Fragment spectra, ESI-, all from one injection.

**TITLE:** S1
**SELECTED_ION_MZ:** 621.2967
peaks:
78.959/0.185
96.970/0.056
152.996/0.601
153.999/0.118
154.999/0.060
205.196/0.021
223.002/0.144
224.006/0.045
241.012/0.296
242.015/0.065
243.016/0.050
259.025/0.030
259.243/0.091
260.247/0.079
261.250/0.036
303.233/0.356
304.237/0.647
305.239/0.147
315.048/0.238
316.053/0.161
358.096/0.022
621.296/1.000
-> Ion formula probably C29H48O12P-. Likely class: Glycerophospholipids. What was isolated is the M+2 isotope of that ion. (p = 0.85). Observed at 535 s. Collision energy 15.

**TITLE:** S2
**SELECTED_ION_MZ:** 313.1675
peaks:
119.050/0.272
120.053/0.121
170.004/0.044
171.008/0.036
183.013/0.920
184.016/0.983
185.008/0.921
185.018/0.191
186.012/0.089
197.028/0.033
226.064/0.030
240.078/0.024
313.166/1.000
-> Ion formula probably C17H27O3S-. What was isolated is the M+2 isotope of that ion. Observed at 598 s. Collision energy 15.

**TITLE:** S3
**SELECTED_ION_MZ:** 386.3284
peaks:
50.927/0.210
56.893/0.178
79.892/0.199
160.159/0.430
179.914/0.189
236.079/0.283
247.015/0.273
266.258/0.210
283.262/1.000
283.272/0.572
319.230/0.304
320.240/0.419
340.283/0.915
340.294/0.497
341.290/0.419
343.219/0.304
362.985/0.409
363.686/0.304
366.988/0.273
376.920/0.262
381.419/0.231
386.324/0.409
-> Ion formula probably C22H44NO4-. Much of the strong signal is not assigned to this ion. Observed at 579 s. Collision energy 15.

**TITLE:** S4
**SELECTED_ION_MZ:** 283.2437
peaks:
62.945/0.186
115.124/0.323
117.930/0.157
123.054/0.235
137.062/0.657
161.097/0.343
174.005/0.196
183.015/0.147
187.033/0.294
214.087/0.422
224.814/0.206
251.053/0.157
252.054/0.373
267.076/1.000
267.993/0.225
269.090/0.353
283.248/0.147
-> Ion formula probably C21H31-. Another ion of the same compound would help confirm this. Much of the strong signal is not assigned to this ion. Observed at 563 s. Collision energy 15.

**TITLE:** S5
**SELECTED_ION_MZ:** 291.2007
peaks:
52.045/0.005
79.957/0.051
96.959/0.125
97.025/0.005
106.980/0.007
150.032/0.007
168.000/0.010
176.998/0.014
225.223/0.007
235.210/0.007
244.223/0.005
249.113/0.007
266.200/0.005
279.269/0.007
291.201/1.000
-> Composition C15H31O3S-; not identified further. This scan alone may not settle the call. Observed at 608 s. Collision energy 15.

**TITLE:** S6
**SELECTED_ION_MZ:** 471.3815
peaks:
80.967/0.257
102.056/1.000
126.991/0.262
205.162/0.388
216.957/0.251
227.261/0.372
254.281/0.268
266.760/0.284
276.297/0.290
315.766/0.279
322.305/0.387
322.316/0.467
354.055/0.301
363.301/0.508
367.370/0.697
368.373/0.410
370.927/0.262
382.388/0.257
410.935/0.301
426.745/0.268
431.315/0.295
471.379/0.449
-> Ion formula probably C26H51N2O5-. Much of the strong signal is not assigned to this ion. Observed at 537 s. Collision energy 15.

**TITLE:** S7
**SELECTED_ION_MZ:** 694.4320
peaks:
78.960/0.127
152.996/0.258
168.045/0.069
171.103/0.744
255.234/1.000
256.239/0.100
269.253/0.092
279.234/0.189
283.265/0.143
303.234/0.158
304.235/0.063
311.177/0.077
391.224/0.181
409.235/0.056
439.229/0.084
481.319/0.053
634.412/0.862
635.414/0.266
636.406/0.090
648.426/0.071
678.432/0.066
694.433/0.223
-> Ion formula probably C34H65NO11P-. Likely class: Glycerophospholipids. (p = 0.82). Observed at 558 s. Collision energy 15.
Annotated peaks: 152.996 C3H6O5P-; 168.045 C11H6NO-; 171.103 C9H15O3-; 255.234 C16H31O2-; 279.234 C18H31O2-; 283.265 C18H35O2-; 303.234 C20H31O2-; 311.177 C17H28O3P-; 391.224 C19H36O6P-; 409.235 C19H38O7P-; 481.319 C27H45O7-; 634.412 C32H61NO9P- (C2H4O2 lost); 648.426 C33H63NO9P- (CH2O2 lost); 694.433 C34H65NO11P- (precursor)

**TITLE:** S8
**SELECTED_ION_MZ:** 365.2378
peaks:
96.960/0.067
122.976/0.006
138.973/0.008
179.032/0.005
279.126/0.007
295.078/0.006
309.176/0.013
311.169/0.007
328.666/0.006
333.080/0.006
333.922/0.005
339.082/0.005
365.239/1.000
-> Ion formula probably C18H37O5S-. (p = 0.55). Observed at 612 s. Collision energy 15.
Annotated peaks: 96.960 HO4S-; 122.976 C2H3O4S-; 279.126 C12H23O5S- (C6H14 lost); 365.239 C18H37O5S- (precursor)

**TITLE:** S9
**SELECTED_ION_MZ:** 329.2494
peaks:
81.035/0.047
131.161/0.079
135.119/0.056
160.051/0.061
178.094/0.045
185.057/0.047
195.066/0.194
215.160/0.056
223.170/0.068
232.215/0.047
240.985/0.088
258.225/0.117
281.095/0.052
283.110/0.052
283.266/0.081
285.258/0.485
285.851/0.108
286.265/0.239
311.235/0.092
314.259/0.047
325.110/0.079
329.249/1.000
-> Likely formula C22H34O2 ([M-H]-, ion C22H33O2-). Observed at 574 s. Collision energy 15.

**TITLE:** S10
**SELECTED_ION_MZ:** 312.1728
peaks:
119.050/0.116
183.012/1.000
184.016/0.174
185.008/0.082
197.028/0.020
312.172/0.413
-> Likely formula C17H28O3S ([M-H]-, ion C17H27O3S-). Likely class: Benzene and substituted derivatives. What was isolated is the M+1 isotope of that ion. (p = 0.93). Observed at 614 s. Collision energy 15.

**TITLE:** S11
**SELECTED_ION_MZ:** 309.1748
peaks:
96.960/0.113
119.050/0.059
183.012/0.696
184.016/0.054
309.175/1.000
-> Ion formula probably C14H29O5S-. Observed at 614 s. Collision energy 15.

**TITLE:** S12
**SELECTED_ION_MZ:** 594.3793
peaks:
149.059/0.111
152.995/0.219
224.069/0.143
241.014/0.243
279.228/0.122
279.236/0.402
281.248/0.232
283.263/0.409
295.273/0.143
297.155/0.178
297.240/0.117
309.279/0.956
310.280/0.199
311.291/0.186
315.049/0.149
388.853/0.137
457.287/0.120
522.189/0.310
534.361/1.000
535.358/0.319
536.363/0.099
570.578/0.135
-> No confident match or formula. Observed at 556 s. Collision energy 15.

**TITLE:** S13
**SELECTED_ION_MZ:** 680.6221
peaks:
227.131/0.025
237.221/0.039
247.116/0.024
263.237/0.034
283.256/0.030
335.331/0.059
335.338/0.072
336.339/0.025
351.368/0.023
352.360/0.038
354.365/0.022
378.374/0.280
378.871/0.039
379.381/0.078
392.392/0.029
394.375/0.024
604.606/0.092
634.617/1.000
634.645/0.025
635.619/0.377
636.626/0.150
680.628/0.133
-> Composition C42H82NO5-; not identified further. Likely class: Sphingolipids. This scan alone may not settle the call. (p = 0.97). Observed at 592 s. Collision energy 15.
Annotated peaks: 378.374 C25H48NO-; 604.606 C40H78NO2- (C2H4O3 lost); 634.617 C41H80NO3- (CH2O2 lost); 680.628 C42H82NO5- (precursor)

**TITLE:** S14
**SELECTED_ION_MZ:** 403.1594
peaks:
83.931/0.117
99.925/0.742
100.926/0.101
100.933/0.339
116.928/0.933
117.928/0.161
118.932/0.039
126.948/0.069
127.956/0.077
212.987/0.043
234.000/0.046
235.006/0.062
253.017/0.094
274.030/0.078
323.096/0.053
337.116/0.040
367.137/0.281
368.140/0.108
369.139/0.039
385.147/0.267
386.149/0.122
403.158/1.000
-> Likely iron adduct ion: FeC18H34NO3Cl-. (p = 0.53). Observed at 566 s. Collision energy 15.

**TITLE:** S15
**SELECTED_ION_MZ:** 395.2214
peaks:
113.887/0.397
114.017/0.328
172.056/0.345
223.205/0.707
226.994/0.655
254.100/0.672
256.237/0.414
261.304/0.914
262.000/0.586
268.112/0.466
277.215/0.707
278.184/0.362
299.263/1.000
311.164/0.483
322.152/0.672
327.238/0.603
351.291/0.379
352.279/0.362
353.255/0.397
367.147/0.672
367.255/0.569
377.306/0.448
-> Composition C23H32NaO4-; not identified further. Another ion of the same compound would help confirm this. Much of the strong signal is not assigned to this ion. Observed at 564 s. Collision energy 15.

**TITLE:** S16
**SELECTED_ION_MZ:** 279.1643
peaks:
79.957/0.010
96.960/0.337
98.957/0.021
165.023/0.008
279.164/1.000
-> Ion formula probably C13H27O4S-. Likely class: Organic sulfuric acids and derivatives. (p = 0.54). Observed at 611 s. Collision energy 15.
Annotated peaks: 96.960 HO4S- (C13H26 lost); 279.164 C13H27O4S- (precursor)
Candidates for C13H28O4S [M-H]-, with the chance of each: tridecyl hydrogen sulfate, CCCCCCCCCCCCCOS(=O)(=O)O, p=12%; none of these, p=88%

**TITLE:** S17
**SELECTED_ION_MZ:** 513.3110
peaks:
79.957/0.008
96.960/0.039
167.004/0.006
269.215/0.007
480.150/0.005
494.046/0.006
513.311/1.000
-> Tentative formulas, best first: C24H49O9S- (48% of fragment height). Observed at 538 s. Collision energy 15.

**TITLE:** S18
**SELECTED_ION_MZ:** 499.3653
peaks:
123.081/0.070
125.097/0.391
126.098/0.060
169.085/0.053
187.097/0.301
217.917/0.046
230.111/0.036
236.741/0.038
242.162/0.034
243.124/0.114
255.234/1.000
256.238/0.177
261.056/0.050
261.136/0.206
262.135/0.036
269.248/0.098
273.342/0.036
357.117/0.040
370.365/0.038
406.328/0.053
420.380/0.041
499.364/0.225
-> Ion formula probably C28H51O7-. (p = 0.62). Observed at 587 s. Collision energy 15.
Annotated peaks: 123.081 C8H11O-; 125.097 C8H13O-; 243.124 C12H19O5-; 255.234 C16H31O2-; 269.248 C17H33O2-; 499.364 C28H51O7- (precursor)

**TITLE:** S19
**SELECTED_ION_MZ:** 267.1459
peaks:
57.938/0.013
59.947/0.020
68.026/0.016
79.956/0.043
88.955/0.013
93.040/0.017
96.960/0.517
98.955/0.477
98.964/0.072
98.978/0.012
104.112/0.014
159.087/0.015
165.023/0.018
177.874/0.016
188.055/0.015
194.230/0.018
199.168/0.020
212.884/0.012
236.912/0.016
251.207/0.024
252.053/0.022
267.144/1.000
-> Reads as inorganic or metal-containing ion. (p = 0.80). Observed at 528 s. Collision energy 15.

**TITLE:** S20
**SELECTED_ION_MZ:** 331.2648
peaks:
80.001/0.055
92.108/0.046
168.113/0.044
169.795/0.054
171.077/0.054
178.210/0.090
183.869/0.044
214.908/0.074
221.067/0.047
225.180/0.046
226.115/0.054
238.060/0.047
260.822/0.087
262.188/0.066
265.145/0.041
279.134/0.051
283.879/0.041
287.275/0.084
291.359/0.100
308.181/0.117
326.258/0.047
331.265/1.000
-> Ion formula probably C22H35O2-. Observed at 582 s. Collision energy 15.

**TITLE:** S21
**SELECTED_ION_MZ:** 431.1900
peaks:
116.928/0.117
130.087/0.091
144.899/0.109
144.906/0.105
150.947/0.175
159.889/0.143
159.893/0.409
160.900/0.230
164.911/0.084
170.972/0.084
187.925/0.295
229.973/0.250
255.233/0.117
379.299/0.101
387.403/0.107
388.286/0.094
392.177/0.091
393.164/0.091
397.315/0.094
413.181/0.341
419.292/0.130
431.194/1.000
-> Unassigned. Observed at 584 s. Collision energy 15.

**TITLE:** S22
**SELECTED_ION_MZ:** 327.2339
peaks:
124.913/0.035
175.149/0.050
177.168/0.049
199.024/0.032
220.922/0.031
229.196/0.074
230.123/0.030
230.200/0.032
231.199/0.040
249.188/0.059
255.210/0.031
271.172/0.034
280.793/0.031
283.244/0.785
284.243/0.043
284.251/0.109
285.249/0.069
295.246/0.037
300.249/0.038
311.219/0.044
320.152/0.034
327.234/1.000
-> Likely formula C22H32O2 ([M-H]-, ion C22H31O2-). Likely class: Fatty Acyls. (p = 0.90). Observed at 562 s. Collision energy 15.
Annotated peaks: 175.149 C13H19- (C9H12O2 lost); 229.196 C17H25- (C5H6O2 lost); 283.244 C21H31- (CO2 lost); 327.234 C22H31O2- (precursor)

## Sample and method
Acquired on: Waters SYNAPT G2-S
